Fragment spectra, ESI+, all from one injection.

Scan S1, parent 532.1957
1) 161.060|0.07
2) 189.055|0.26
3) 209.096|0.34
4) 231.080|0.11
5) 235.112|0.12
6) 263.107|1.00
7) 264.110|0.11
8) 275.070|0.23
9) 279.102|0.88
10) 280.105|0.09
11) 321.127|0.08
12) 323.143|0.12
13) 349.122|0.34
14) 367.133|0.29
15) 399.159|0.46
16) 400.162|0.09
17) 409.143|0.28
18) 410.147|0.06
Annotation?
Ion formula probably C30H30NO8+. Another ion of the same compound would help confirm this. Retention time: 6.8 min.
Assigned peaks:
161.060 = C10H9O2+
189.055 = C11H9O3+
209.096 = C15H13O+
231.080 = C17H11O+
235.112 = C17H15O+
263.107 = C18H15O2+
275.070 = C18H11O3+
279.102 = C18H15O3+
321.127 = C24H17O+
323.143 = C24H19O+
349.122 = C25H17O2+ (C5H13NO6 lost)
367.133 = C25H19O3+ (C5H11NO5 lost)
399.159 = C26H23O4+ (C4H7NO4 lost)
409.143 = C27H21O4+ (C3H9NO4 lost)

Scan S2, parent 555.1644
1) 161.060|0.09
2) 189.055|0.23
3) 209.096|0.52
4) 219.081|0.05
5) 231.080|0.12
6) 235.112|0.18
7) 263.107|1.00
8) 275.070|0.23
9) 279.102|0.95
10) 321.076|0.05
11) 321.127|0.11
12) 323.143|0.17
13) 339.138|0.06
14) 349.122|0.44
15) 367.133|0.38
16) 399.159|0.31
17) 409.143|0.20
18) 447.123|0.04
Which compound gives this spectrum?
Ion C32H27O9+, likely [M+H]+ of C32H26O9; structure open. This scan alone may not settle the call. Retention time: 6.8 min.
Assigned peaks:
161.060 = C10H9O2+
189.055 = C11H9O3+
209.096 = C15H13O+
219.081 = C16H11O+
231.080 = C17H11O+
235.112 = C17H15O+
263.107 = C18H15O2+
275.070 = C18H11O3+
279.102 = C18H15O3+
321.076 = C19H13O5+
321.127 = C24H17O+
323.143 = C24H19O+
339.138 = C24H19O2+
349.122 = C25H17O2+
367.133 = C25H19O3+ (C7H8O6 lost)
399.159 = C26H23O4+ (C6H4O5 lost)
409.143 = C27H21O4+ (C5H6O5 lost)
447.123 = C29H19O5+ (C3H8O4 lost)

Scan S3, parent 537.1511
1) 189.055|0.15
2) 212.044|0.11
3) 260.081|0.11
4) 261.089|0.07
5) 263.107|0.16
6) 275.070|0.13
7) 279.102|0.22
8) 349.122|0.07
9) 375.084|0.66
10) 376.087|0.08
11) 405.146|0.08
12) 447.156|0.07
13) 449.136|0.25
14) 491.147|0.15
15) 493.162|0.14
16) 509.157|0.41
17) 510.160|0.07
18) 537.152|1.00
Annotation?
Ion C30H26NaO8+, likely [M+Na]+ of C30H26O8; structure open. Another ion of the same compound would help confirm this. Retention time: 6.8 min.
Assigned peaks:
189.055 = C11H9O3+
212.044 = C11H9NaO3+•
260.081 = C16H13NaO2+•
261.089 = C16H14NaO2+
263.107 = C18H15O2+
275.070 = C18H11O3+
279.102 = C18H15O3+
349.122 = C25H17O2+ (C5H9NaO6 lost)
375.084 = C20H16NaO6+ (C10H10O2 lost)
447.156 = C28H24NaO4+ (C2H2O4 lost)
491.147 = C29H24NaO6+ (CH2O2 lost)
493.162 = C29H26NaO6+ (CO2 lost)
509.157 = C29H26NaO7+ (CO lost)
537.152 = C30H26NaO8+ (precursor)

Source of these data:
Species: Streptomyces sp.
Mass spectrometer: Q Exactive
Preparation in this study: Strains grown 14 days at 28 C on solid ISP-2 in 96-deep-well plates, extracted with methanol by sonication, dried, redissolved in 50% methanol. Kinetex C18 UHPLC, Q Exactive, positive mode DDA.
This injection: material: culture extract; medium: ISP-2 agar; time: 14 days; extract: methanol; method: C18 reversed phase, positive mode DDA, Q Exactive
Title: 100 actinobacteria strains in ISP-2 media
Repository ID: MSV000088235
